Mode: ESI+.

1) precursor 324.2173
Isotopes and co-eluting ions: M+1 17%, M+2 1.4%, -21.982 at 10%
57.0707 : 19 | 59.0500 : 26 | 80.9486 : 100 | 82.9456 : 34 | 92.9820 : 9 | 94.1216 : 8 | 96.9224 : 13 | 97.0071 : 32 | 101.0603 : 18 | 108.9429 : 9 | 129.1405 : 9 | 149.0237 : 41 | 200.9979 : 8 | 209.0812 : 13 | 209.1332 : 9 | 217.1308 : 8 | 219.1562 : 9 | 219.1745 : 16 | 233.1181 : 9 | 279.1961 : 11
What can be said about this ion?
C18H30NO4+; most likely C18H26O4 as [M+NH4]+. No structure assigned. Some main peaks are unassigned, so the spectrum may be mixed. Retention time: 77 s. Energy setting: 27.5.

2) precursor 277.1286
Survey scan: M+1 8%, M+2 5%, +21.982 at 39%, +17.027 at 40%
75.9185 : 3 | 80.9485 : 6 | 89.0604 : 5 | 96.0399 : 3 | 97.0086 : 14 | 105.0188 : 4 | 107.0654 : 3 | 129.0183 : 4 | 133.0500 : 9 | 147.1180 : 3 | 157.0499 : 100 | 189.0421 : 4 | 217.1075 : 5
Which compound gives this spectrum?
Likely Triethyl citrate, CCOC(=O)CC(O)(CC(=O)OCC)C(=O)OCC (C12H20O7, [M+H]+). Likely class: Carboxylic acids and derivatives. Estimated probability 0.85. Retention time: 68 s. Energy setting: 27.5.
Structure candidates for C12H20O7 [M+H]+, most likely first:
Triethyl citrate, CCOC(=O)CC(O)(CC(=O)OCC)C(=O)OCC: 85%
something else: 15%
Peak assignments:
89.0604 = C4H9O2+
133.0500 = C5H9O4+
157.0499 = C7H9O4+
217.1075 = C10H17O5+

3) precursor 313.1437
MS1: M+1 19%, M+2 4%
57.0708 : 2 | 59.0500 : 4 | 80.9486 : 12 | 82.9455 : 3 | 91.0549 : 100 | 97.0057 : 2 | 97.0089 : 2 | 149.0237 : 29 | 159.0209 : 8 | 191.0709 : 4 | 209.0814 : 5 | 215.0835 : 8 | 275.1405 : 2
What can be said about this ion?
[M+H]+ of C19H20O4; probably Benzyl butyl phthalate, CCCCOC(=O)c1ccccc1C(=O)OCc1ccccc1 or a near isomer. Likely class: Benzene and substituted derivatives. Estimated probability 0.82. Retention time: 69 s. Energy setting: 27.5.
Structure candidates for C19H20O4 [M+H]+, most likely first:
Benzyl butyl phthalate, CCCCOC(=O)c1ccccc1C(=O)OCc1ccccc1: 82%
something else: 18%
Peak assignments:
91.0549 = C7H7+
149.0237 = C8H5O3+
209.0814 = C11H13O4+

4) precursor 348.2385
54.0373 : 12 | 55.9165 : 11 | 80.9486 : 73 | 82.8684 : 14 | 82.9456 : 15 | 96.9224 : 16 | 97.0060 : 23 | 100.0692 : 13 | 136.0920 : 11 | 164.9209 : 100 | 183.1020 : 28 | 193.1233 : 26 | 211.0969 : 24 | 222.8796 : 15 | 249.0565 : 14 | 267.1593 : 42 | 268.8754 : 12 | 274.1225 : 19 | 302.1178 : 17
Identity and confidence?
Best ion formula, uncertain: C17H34NO6+. This spectrum alone may not be enough to confirm it. Some main peaks are unassigned, so the spectrum may be mixed. The spectrum may be mixed. Retention time: 73 s. Energy setting: 27.5.

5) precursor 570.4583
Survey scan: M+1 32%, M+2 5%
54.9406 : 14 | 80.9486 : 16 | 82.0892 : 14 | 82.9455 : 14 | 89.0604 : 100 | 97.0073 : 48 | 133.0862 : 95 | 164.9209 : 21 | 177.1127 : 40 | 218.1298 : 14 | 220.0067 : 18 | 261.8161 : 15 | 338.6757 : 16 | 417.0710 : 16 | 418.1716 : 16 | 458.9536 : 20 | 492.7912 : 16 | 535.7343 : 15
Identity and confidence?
Best ion formula, uncertain: C29H64NO9+. A better scan would help confirm this. Retention time: 68 s. Energy setting: 27.5.

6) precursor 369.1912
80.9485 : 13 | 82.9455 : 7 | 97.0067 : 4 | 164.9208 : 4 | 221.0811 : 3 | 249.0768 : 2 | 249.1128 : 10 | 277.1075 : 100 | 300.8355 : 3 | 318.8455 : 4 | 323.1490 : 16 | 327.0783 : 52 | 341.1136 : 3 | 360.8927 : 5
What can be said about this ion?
C19H29O7+; most likely C19H28O7 as [M+H]+. No structure assigned. Some main peaks are unassigned, so the spectrum may be mixed. The spectrum may be mixed. Retention time: 72 s. Energy setting: 27.5.

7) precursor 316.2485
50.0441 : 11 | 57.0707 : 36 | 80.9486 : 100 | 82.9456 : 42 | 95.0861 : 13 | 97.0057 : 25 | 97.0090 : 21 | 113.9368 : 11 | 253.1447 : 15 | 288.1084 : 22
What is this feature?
Best ion formula, uncertain: C17H34NO4+. Another ion of the same compound would help confirm this. Some main peaks are unassigned, so the spectrum may be mixed. The spectrum may be mixed. Retention time: 77 s. Energy setting: 27.5.

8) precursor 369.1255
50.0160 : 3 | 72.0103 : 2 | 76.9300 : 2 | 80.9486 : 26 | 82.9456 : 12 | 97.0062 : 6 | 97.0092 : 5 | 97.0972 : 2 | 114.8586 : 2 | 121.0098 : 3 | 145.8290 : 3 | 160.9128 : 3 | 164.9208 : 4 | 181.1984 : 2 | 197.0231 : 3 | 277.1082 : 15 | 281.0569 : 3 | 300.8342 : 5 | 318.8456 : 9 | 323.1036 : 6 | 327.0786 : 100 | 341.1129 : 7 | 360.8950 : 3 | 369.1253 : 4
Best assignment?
[M+H]+ of C21H21O4P; a weak lead is 2-Isopropylphenyl diphenyl phosphate, CC(C)c1ccccc1OP(=O)(Oc1ccccc1)Oc1ccccc1 or something close to it. Estimated probability 0.57. The spectrum may be mixed. Retention time: 70 s. Energy setting: 27.5.
Structure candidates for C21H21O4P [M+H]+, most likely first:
2-Isopropylphenyl diphenyl phosphate, CC(C)c1ccccc1OP(=O)(Oc1ccccc1)Oc1ccccc1: 11%
something else: 89%
Peak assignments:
97.0062 = CH6O3P+
327.0786 = C18H16O4P+
369.1253 = C21H22O4P+ precursor

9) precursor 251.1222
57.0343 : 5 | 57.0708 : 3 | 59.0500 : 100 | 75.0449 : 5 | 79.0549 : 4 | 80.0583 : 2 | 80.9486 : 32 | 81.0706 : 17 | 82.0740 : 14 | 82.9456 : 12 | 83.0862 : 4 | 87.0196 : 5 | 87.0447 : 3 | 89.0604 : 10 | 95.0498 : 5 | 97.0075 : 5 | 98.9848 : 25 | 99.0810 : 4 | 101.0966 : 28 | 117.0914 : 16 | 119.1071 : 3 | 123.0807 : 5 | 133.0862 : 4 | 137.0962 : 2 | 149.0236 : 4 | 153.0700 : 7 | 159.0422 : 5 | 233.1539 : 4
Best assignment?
By mass alone: 123.0807 C8H11O+, 117.0914 C6H13O2+, 95.0498 C6H7O+, 81.0706 C6H9+. The spectrum may be mixed. Retention time: 69 s. Energy setting: 27.5.

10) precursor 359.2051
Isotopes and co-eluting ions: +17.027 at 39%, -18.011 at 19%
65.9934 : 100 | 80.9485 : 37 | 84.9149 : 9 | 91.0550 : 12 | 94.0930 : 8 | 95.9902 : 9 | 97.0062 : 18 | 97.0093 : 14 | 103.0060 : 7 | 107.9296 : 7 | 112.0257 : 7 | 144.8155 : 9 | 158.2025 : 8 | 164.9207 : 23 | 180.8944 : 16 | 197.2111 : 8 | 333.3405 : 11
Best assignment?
Best ion formula, uncertain: C21H28NO4+. What was isolated is the M+1 isotope of that ion. Retention time: 71 s. Energy setting: 27.5.

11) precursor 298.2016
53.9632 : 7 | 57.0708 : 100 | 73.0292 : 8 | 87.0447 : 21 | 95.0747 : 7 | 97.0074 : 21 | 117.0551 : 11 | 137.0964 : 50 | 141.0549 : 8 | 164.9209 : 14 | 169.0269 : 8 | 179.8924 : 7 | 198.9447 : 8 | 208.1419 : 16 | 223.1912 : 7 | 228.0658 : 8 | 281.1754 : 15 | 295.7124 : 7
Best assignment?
C16H28NO4+; most likely C16H24O4 as [M+NH4]+. No structure assigned. Estimated probability 0.83. The spectrum may be mixed. Retention time: 70 s. Energy setting: 27.5.
Peak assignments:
57.0708 = C4H9+
73.0292 = C3H5O2+
87.0447 = C4H7O2+
117.0551 = C5H9O3+
137.0964 = C9H13O+
141.0549 = C7H9O3+
281.1754 = C16H25O4+

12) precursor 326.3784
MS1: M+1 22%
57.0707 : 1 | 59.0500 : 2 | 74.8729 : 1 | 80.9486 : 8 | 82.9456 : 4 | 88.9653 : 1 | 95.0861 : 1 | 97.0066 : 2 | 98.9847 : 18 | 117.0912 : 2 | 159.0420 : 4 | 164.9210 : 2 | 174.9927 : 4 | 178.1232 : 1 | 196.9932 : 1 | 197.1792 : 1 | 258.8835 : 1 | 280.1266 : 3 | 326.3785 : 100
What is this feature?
By mass alone: 117.0912 C6H13O2+, 95.0861 C7H11+, 57.0707 C4H9+. Retention time: 69 s. Energy setting: 27.5.

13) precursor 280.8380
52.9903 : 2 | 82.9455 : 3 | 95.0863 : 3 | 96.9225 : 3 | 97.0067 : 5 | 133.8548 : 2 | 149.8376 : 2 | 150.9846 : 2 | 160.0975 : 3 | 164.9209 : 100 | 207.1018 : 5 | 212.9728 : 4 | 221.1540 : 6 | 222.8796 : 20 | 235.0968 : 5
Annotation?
Likely inorganic or metal-containing ion. Estimated probability 0.80. The spectrum may be mixed. Retention time: 67 s. Energy setting: 27.5.

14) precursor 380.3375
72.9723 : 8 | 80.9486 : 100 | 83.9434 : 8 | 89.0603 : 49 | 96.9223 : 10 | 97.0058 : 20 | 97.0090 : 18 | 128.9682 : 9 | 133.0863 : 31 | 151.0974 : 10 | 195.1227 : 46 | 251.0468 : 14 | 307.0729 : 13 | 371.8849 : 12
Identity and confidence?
Ion formula C20H46NO5+; adduct and structure open. Some main peaks are unassigned, so the spectrum may be mixed. The spectrum may be mixed. Retention time: 68 s. Energy setting: 27.5.

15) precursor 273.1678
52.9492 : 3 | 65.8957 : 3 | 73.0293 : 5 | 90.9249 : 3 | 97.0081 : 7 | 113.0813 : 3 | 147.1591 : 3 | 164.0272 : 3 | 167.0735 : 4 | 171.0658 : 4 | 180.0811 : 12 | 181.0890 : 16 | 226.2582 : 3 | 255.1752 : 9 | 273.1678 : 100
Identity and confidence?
Ion formula C12H26NaO5+; adduct and structure open. Another ion of the same compound would help confirm this. The spectrum may be mixed. Retention time: 76 s. Energy setting: 27.5.

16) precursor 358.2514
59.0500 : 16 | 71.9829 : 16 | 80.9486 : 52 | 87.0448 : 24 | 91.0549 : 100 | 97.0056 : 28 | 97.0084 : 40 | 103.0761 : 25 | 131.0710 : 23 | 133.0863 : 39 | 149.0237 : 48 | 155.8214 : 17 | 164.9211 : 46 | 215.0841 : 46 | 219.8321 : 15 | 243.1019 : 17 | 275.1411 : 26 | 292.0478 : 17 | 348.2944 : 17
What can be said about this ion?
By mass alone: 133.0863 C6H13O3+, 131.0710 C6H11O3+, 103.0761 C5H11O2+, 91.0549 C7H7+, 87.0448 C4H7O2+. Often a marker: 133.0863 (polyethylene glycol unit), 91.0549 (benzyl or tropylium); isomers are possible. The spectrum may be mixed. Retention time: 70 s. Energy setting: 27.5.

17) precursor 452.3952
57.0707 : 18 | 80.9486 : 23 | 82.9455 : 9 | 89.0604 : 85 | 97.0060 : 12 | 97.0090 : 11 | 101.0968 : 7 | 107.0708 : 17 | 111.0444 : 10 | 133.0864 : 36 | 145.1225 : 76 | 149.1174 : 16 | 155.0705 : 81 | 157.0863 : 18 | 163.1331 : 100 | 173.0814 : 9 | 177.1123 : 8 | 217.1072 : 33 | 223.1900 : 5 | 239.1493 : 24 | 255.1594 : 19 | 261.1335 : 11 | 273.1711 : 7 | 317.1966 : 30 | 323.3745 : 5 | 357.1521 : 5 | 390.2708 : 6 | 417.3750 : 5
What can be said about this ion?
C24H54NO6+; most likely C24H50O6 as [M+NH4]+. No structure assigned. Estimated probability 0.77. The spectrum may be mixed. Retention time: 68 s. Energy setting: 27.5.
Structure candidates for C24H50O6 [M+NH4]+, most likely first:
CCCCCCCCCCCCCCOCCOCCOCCOCCOCCO: 19%
CCCCCCCCCCOCCOCCOCCOCCOCCOCCCC: 9%
something else: 72%
Peak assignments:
57.0707 = C4H9+
101.0968 = C6H13O+
107.0708 = C4H11O3+
111.0444 = C6H7O2+
145.1225 = C8H17O2+
149.1174 = C7H17O3+
155.0705 = C8H11O3+
157.0863 = C8H13O3+
163.1331 = C8H19O3+
173.0814 = C8H13O4+
239.1493 = C10H23O6+

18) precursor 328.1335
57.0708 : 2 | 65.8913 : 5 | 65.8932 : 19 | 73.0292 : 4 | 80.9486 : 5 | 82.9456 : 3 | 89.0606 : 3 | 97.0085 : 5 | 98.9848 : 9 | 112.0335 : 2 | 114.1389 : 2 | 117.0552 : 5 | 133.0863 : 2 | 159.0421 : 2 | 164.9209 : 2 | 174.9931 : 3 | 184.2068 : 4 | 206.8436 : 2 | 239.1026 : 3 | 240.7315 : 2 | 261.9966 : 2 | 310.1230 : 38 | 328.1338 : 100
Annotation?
Neutral losses: H2O to 310.1230. By mass alone: 133.0863 C6H13O3+, 117.0552 C5H9O3+, 89.0606 C4H9O2+, 73.0292 C3H5O2+. The spectrum may be mixed. Retention time: 72 s. Energy setting: 27.5.

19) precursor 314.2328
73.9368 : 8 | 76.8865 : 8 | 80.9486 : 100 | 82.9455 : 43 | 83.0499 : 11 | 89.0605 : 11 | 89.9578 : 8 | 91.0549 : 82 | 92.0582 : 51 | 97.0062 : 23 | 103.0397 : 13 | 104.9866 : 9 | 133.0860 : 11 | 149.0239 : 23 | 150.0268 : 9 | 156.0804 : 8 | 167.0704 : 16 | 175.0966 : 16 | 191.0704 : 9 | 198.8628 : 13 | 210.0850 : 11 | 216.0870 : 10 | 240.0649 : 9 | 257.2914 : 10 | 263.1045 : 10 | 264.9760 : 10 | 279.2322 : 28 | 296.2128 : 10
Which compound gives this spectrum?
Best ion formula, uncertain: C17H32NO4+. Some main peaks are unassigned, so the spectrum may be mixed. The spectrum may be mixed. Retention time: 74 s. Energy setting: 27.5.

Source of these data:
Species: Homo sapiens
Mass spectrometer: Thermo Q Exactive Orbitrap
Strain: TERT-hWA
Extract: hexane phase
Method: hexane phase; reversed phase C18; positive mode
Treatment: adipogenic differentiation cocktail
Time: day 19
Material: Adipocyte spheroids
Project: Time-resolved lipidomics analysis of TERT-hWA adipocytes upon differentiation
